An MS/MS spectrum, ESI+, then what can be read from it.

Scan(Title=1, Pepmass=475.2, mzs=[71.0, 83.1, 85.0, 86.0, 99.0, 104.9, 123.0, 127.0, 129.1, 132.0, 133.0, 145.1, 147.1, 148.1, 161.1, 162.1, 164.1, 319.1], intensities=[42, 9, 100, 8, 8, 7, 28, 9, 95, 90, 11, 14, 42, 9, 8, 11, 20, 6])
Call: Tentatively CC1OC(OC2C(OC(C#N)c3ccc(O)cc3)OC(CO)C(O)C2O)C(O)C(O)C1O or a related isomer (C20H27NO11, [M+NH4]+). RT 1.9 min.
Candidates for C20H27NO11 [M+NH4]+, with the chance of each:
  CC1OC(OC2C(OC(C#N)c3ccc(O)cc3)OC(CO)C(O)C2O)C(O)C(O)C1O 0.44
  something else 0.56

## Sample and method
Mass spectrometer: Maxis II HD Bruker q-TOF
Sample metadata: run type: standard
Title: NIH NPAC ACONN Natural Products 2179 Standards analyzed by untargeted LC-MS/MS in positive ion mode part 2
